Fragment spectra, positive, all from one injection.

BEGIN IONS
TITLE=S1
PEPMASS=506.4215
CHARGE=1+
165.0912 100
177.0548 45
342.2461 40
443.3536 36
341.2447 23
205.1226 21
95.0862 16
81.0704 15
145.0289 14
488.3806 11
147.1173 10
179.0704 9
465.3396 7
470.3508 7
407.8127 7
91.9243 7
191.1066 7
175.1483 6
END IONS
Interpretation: Ion C31H56NO4+, likely [M+NH4]+ of C31H52O4; structure open. Estimated probability 0.70. tR 642 s.
Assigned peaks: 81.0704 = C6H9+ | 95.0862 = C7H11+ | 145.0289 = C9H5O2+ | 147.1173 = C11H15+ | 165.0912 = C10H13O2+ | 175.1483 = C13H19+ | 177.0548 = C10H9O3+ | 179.0704 = C10H11O3+ | 191.1066 = C12H15O2+ | 205.1226 = C13H17O2+ | 443.3536 = C29H47O3+ loss of C2H9NO
Ranked candidates for C31H52O4 [M+NH4]+: 0.14 CCOC(=O)C(C)CCCC(C)CCCC(C)CCCC1(C)CCc2c(C)c(O)c(C)c(C)c2O1 (in silico) | 0.04 CC(=O)OC1Cc2c(C)c(O)c(C)c(C)c2OC1(C)CCCC(C)CCCC(C)CCCC(C)C | 0.04 alpha-tocopheryloxyacetic acid, Cc1c(C)c2c(c(C)c1OCC(=O)O)CCC(C)(CCCC(C)CCCC(C)CCCC(C)C)O2 | 0.78 something else

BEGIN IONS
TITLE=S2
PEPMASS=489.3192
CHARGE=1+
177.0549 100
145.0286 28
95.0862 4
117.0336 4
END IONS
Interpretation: Best ion formula, uncertain: C29H45O6+. Class: Cinnamic acids and derivatives. Estimated probability 0.72. tR 642 s.
Assigned peaks: 95.0862 = C7H11+ | 117.0336 = C8H5O+ | 145.0286 = C9H5O2+ | 177.0549 = C10H9O3+

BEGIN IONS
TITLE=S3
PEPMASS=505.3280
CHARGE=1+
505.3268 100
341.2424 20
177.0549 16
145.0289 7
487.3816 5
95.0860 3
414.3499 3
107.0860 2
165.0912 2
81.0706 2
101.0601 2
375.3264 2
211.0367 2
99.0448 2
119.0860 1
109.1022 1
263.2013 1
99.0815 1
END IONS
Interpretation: Low-mass fragments fit 119.0860 C9H11+, 107.0860 C8H11+, 101.0601 C5H9O2+, 99.0448 C5H7O2+, 95.0860 C7H11+, 81.0706 C6H9+. tR 644 s.

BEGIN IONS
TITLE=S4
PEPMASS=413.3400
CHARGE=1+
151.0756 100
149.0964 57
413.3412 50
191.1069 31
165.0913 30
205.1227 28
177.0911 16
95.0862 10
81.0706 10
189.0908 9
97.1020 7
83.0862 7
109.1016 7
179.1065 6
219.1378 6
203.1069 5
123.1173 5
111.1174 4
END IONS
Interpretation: Ranked ion formulas (unconfirmed): C28H45O2+ (score 0.50, explains 100%). If C28H45O2+: peaks explained: 219.1378 C14H19O2+, 205.1227 C13H17O2+, 203.1069 C13H15O2+, 191.1069 C12H15O2+, 189.0908 C12H13O2+, 179.1065 C11H15O2+, 177.0911 C11H13O2+, 165.0913 C10H13O2+, 151.0756 C9H11O2+, 149.0964 C10H13O+, 123.1173 C9H15+, 111.1174 C8H15+, 109.1016 C8H13+, 97.1020 C7H13+, 95.0862 C7H11+, 83.0862 C6H11+, 81.0706 C6H9+. tR 646 s.

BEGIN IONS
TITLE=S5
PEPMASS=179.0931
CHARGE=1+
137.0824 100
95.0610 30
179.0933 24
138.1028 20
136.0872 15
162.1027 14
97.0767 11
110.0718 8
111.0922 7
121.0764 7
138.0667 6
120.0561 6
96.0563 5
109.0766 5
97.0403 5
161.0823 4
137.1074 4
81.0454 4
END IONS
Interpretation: Ion C8H11N4O+, likely [M+H]+ of C8H10N4O; structure open. Estimated probability 0.81. tR 647 s.
Assigned peaks: 81.0454 = C4H5N2+ loss of C4H6N2O | 95.0610 = C5H7N2+ loss of C3H4N2O | 96.0563 = C4H6N3+ loss of C4H5NO | 97.0403 = C4H5N2O+ loss of C4H6N2 | 97.0767 = C5H9N2+ loss of C3H2N2O | 109.0766 = C6H9N2+ loss of C2H2N2O | 110.0718 = C5H8N3+ loss of C3H3NO | 111.0922 = C6H11N2+ loss of C2N2O | 120.0561 = C6H6N3+ loss of C2H5NO | 121.0764 = C7H9N2+ loss of CH2N2O | 136.0872 = C7H10N3+ loss of HNCO | 137.0824 = C6H9N4+ loss of C2H2O | 138.0667 = C6H8N3O+ loss of C2H3N | 161.0823 = C8H9N4+ loss of H2O | 179.0933 = C8H11N4O+ precursor

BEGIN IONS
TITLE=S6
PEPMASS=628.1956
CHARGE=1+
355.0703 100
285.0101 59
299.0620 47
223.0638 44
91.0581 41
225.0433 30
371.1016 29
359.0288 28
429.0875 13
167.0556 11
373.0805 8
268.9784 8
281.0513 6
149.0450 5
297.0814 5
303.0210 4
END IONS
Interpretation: Reads as siloxane background ion. Estimated probability 0.95. tR 648 s.

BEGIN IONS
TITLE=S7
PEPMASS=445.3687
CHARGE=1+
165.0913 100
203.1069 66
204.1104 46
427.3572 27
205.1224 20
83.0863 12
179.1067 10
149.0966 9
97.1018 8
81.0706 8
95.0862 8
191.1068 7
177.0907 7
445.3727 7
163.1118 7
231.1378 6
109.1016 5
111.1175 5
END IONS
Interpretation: Ion C29H49O3+, likely [M+H]+ of C29H48O3; structure open. Class: Prenol lipids. Estimated probability 0.71. tR 649 s.
Assigned peaks: 81.0706 = C6H9+ | 83.0863 = C6H11+ | 95.0862 = C7H11+ | 97.1018 = C7H13+ | 109.1016 = C8H13+ | 111.1175 = C8H15+ | 149.0966 = C10H13O+ | 163.1118 = C11H15O+ | 165.0913 = C10H13O2+ | 177.0907 = C11H13O2+ | 179.1067 = C11H15O2+ | 191.1068 = C12H15O2+ | 203.1069 = C13H15O2+ | 205.1224 = C13H17O2+ | 231.1378 = C15H19O2+ | 427.3572 = C29H47O2+ loss of H2O | 445.3727 = C29H49O3+ precursor
Ranked candidates for C29H48O3 [M+H]+: 0.09 Cc1c(C)c2c(c(C)c1O)CC(=O)C(C)(CCCC(C)CCCC(C)CCCC(C)C)O2 | 0.07 Cc1c(C)c2c(c(C)c1O)CCC(C)(CCCC(C)CCCC(C)CCCC1(C)CO1)O2 (in silico) | 0.03 Cc1c(C)c2c(c(C)c1O)CCC(C)(CCCC(C)CCCC(C)CCC1OC1(C)C)O2 (in silico) | 0.81 something else

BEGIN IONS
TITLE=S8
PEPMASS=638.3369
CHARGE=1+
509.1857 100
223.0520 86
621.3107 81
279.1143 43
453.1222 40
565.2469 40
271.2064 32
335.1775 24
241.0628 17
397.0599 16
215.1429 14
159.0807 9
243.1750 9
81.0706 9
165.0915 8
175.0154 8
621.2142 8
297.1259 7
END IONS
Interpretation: [M+NH4]+ of C33H50O7P2; best candidate, uncertain: CC(C)(C)c1ccc(OP2OCC3(CO2)COP(=O)(Oc2ccc(C(C)(C)C)cc2C(C)(C)C)OC3)c(C(C)(C)C)c1. Estimated probability 0.53. tR 652 s.
Assigned peaks: 81.0706 = C6H9+ | 159.0807 = C11H11O+ | 165.0915 = C10H13O2+ | 175.0154 = C6H8O4P+ | 215.1429 = C15H19O+ | 223.0520 = C11H12O3P+ | 241.0628 = C11H14O4P+ | 243.1750 = C17H23O+ | 271.2064 = C19H27O+ | 279.1143 = C15H20O3P+ | 297.1259 = C15H22O4P+ | 335.1775 = C19H28O3P+ | 397.0599 = C17H19O7P2+ | 453.1222 = C21H27O7P2+ loss of C12H27N | 509.1857 = C25H35O7P2+ loss of C8H19N | 621.3107 = C33H51O7P2+ loss of NH3
Ranked candidates for C33H50O7P2 [M+NH4]+: 0.53 CC(C)(C)c1ccc(OP2OCC3(CO2)COP(=O)(Oc2ccc(C(C)(C)C)cc2C(C)(C)C)OC3)c(C(C)(C)C)c1 | 0.47 something else

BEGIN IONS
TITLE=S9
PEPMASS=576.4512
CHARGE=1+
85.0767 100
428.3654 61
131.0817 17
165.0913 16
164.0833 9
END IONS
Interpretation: Low-mass fragments fit 131.0817 C5H11N2O2+, 85.0767 C4H9N2+. tR 652 s.

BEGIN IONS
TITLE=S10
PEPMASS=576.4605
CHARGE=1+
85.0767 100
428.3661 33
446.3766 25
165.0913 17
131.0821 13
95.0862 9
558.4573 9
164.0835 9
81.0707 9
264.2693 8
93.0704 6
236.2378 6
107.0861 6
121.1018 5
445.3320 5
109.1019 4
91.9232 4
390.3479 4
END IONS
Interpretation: Low-mass fragments fit 131.0821 C5H11N2O2+, 121.1018 C9H13+, 107.0861 C8H11+, 95.0862 C7H11+, 93.0704 C7H9+, 85.0767 C4H9N2+, 81.0707 C6H9+. tR 657 s.

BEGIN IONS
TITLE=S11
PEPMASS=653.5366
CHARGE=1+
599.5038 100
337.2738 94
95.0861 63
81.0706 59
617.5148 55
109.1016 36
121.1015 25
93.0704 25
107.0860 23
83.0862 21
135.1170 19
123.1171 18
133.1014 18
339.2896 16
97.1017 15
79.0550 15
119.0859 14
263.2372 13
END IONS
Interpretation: Best ion formula, uncertain: C39H73O7+. tR 658 s.
Assigned peaks: 79.0550 = C6H7+ | 81.0706 = C6H9+ | 83.0862 = C6H11+ | 93.0704 = C7H9+ | 95.0861 = C7H11+ | 97.1017 = C7H13+ | 107.0860 = C8H11+ | 109.1016 = C8H13+ | 119.0859 = C9H11+ | 121.1015 = C9H13+ | 123.1171 = C9H15+ | 133.1014 = C10H13+ | 135.1170 = C10H15+ | 263.2372 = C18H31O+ | 337.2738 = C21H37O3+ | 339.2896 = C21H39O3+ | 599.5038 = C39H67O4+ loss of 3 H2O | 617.5148 = C39H69O5+ loss of 2 H2O

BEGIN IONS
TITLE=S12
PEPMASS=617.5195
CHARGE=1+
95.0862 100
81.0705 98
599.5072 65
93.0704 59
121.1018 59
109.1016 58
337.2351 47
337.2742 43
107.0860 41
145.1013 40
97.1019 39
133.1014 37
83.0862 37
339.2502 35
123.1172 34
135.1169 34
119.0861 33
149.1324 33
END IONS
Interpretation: Low-mass fragments fit 149.1324 C11H17+, 145.1013 C11H13+, 135.1169 C10H15+, 133.1014 C10H13+, 123.1172 C9H15+, 121.1018 C9H13+, 119.0861 C9H11+, 109.1016 C8H13+, 107.0860 C8H11+, 97.1019 C7H13+, 95.0862 C7H11+, 93.0704 C7H9+, 83.0862 C6H11+, 81.0705 C6H9+. tR 659 s.

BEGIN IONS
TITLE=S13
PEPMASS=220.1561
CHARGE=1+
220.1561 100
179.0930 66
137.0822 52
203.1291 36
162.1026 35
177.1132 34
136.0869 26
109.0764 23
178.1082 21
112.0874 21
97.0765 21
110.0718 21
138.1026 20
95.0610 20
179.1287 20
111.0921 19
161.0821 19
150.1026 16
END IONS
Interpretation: Best ion formula, uncertain: C11H18N5+. Estimated probability 0.52. tR 660 s.
Assigned peaks: 95.0610 = C5H7N2+ loss of C6H11N3 | 97.0765 = C5H9N2+ loss of C6H9N3 | 109.0764 = C6H9N2+ loss of C5H9N3 | 110.0718 = C5H8N3+ loss of C6H10N2 | 111.0921 = C6H11N2+ loss of C5H7N3 | 112.0874 = C5H10N3+ loss of C6H8N2 | 136.0869 = C7H10N3+ loss of C4H8N2 | 137.0822 = C6H9N4+ loss of C5H9N | 138.1026 = C7H12N3+ loss of C4H6N2 | 150.1026 = C8H12N3+ loss of C3H6N2 | 161.0821 = C8H9N4+ loss of C3H9N | 162.1026 = C9H12N3+ loss of C2H6N2 | 203.1291 = C11H15N4+ loss of NH3 | 220.1561 = C11H18N5+ precursor

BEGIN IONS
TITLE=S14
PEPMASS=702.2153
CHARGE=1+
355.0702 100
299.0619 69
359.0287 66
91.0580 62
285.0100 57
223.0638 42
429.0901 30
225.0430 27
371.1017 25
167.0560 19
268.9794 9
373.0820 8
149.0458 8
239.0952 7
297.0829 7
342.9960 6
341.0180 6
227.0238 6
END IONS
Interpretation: Reads as siloxane background ion. Estimated probability 0.95. tR 662 s.

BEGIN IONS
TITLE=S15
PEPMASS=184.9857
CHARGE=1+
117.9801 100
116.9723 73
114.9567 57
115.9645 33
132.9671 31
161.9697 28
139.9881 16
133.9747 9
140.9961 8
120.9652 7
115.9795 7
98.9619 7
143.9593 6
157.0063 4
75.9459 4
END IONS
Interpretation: Reads as inorganic or metal-containing ion. Estimated probability 0.80. tR 662 s.

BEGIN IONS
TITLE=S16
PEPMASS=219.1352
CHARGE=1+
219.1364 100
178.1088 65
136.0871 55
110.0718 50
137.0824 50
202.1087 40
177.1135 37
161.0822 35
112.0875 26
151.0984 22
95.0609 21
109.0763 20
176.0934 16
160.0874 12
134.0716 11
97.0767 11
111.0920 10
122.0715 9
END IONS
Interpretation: Best ion formula, uncertain: C10H15N6+. Estimated probability 0.74. tR 663 s.
Assigned peaks: 95.0609 = C5H7N2+ loss of C5H8N4 | 97.0767 = C5H9N2+ loss of C5H6N4 | 109.0763 = C6H9N2+ loss of C4H6N4 | 110.0718 = C5H8N3+ loss of C5H7N3 | 111.0920 = C6H11N2+ loss of C4H4N4 | 112.0875 = C5H10N3+ loss of C5H5N3 | 122.0715 = C6H8N3+ loss of C4H7N3 | 134.0716 = C7H8N3+ loss of C3H7N3 | 136.0871 = C7H10N3+ loss of C3H5N3 | 137.0824 = C6H9N4+ loss of C4H6N2 | 151.0984 = C7H11N4+ loss of C3H4N2 | 160.0874 = C9H10N3+ loss of CH5N3 | 161.0822 = C8H9N4+ loss of C2H6N2 | 176.0934 = C8H10N5+ loss of C2H5N | 178.1088 = C8H12N5+ loss of C2H3N | 202.1087 = C10H12N5+ loss of NH3 | 219.1364 = C10H15N6+ precursor

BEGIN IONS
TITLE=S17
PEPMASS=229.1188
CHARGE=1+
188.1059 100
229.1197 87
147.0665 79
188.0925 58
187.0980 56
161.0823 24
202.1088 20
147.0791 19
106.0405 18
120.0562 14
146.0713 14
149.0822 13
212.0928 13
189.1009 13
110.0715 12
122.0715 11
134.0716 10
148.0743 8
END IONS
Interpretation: Best ion formula, uncertain: C11H13N6+. Estimated probability 0.57. tR 664 s.
Assigned peaks: 106.0405 = C5H4N3+ loss of C6H9N3 | 110.0715 = C5H8N3+ loss of C6H5N3 | 120.0562 = C6H6N3+ loss of C5H7N3 | 122.0715 = C6H8N3+ loss of C5H5N3 | 134.0716 = C7H8N3+ loss of C4H5N3 | 146.0713 = C8H8N3+ loss of C3H5N3 | 147.0665 = C7H7N4+ loss of C4H6N2 | 147.0791 = C8H9N3+• | 149.0822 = C7H9N4+ loss of C4H4N2 | 161.0823 = C8H9N4+ loss of C3H4N2 | 187.0980 = C10H11N4+ loss of CH2N2 | 188.1059 = C10H12N4+• | 202.1088 = C10H12N5+ loss of HCN | 212.0928 = C11H10N5+ loss of NH3 | 229.1197 = C11H13N6+ precursor

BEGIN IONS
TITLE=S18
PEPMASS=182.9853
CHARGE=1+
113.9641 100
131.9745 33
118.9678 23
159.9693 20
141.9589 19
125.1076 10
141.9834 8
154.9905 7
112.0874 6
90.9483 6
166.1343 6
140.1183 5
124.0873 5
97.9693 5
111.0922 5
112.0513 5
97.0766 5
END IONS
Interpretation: Unassigned. tR 665 s.

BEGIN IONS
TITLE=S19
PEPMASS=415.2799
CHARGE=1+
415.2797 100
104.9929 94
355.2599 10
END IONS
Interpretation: Ranked ion formulas (unconfirmed): C21H39N2O6+ (score 0.43, explains 71%). Losses from the precursor: C2H4O2 to 355.2599. tR 666 s.

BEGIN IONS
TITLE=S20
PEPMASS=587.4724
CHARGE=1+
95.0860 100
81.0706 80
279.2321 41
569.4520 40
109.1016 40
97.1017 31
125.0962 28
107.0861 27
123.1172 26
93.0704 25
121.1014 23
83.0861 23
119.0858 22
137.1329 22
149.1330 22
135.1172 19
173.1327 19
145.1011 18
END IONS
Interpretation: Low-mass fragments fit 173.1327 C13H17+, 149.1330 C11H17+, 145.1011 C11H13+, 137.1329 C10H17+, 135.1172 C10H15+, 123.1172 C9H15+, 121.1014 C9H13+, 119.0858 C9H11+, 109.1016 C8H13+, 107.0861 C8H11+, 97.1017 C7H13+, 95.0860 C7H11+, 93.0704 C7H9+, 83.0861 C6H11+, 81.0706 C6H9+. tR 668 s.

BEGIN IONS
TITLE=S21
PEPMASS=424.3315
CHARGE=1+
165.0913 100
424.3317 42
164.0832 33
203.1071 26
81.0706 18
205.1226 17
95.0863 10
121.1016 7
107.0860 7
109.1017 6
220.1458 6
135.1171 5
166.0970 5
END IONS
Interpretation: Low-mass fragments fit 135.1171 C10H15+, 121.1016 C9H13+, 109.1017 C8H13+, 107.0860 C8H11+, 95.0863 C7H11+, 81.0706 C6H9+. tR 669 s.

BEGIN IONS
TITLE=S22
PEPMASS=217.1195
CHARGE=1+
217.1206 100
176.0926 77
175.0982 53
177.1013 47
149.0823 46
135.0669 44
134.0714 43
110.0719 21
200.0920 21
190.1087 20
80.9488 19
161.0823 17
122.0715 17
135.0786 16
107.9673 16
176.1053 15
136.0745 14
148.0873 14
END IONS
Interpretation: Best ion formula, uncertain: C10H13N6+. Estimated probability 0.74. tR 670 s.
Assigned peaks: 110.0719 = C5H8N3+ loss of C5H5N3 | 122.0715 = C6H8N3+ loss of C4H5N3 | 134.0714 = C7H8N3+ loss of C3H5N3 | 135.0669 = C6H7N4+ loss of C4H6N2 | 135.0786 = C7H9N3+• | 136.0745 = C6H8N4+• | 148.0873 = C8H10N3+ loss of C2H3N3 | 149.0823 = C7H9N4+ loss of C3H4N2 | 161.0823 = C8H9N4+ loss of C2H4N2 | 175.0982 = C9H11N4+ loss of CH2N2 | 176.1053 = C9H12N4+• | 177.1013 = C8H11N5+• | 190.1087 = C9H12N5+ loss of HCN | 217.1206 = C10H13N6+ precursor

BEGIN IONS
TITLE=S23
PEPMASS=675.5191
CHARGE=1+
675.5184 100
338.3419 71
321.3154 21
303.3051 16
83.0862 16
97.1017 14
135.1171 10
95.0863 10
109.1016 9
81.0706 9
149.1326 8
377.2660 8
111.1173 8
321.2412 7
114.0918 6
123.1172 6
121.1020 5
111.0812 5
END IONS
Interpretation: Low-mass fragments fit 149.1326 C11H17+, 135.1171 C10H15+, 123.1172 C9H15+, 121.1020 C9H13+, 114.0918 C6H12NO+, 111.1173 C8H15+, 111.0812 C7H11O+, 109.1016 C8H13+, 97.1017 C7H13+, 95.0863 C7H11+, 83.0862 C6H11+, 81.0706 C6H9+. tR 671 s.

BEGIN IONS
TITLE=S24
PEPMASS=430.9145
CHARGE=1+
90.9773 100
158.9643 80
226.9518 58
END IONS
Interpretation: Likely salt cluster ion: C6H6O12Na7+. Estimated probability 0.84. tR 673 s.

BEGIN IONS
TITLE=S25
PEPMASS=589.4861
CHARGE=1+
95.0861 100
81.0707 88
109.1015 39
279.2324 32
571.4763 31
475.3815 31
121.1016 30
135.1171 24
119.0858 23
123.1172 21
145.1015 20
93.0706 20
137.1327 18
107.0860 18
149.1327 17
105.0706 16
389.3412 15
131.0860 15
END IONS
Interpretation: Ranked ion formulas (unconfirmed): C34H69O5S+ (score 0.24, explains 93%); C36H66N2O2P+ (score 0.23, explains 96%). Losses from the precursor: H2O to 571.4763. Low-mass fragments fit 149.1327 C11H17+, 145.1015 C11H13+, 137.1327 C10H17+, 135.1171 C10H15+, 131.0860 C10H11+, 123.1172 C9H15+, 121.1016 C9H13+, 119.0858 C9H11+, 109.1015 C8H13+, 107.0860 C8H11+, 105.0706 C8H9+, 95.0861 C7H11+, 93.0706 C7H9+, 81.0707 C6H9+. tR 674 s.

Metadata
Source: Mus musculus
Mass spectrometer: Q Exactive
Study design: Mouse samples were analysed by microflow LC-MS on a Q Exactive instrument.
Preparation in this study: Microflow LC on a Q Exactive.
Sample metadata: method: microflow LC, Q Exactive
Project: 07192021 samples QE data
MassIVE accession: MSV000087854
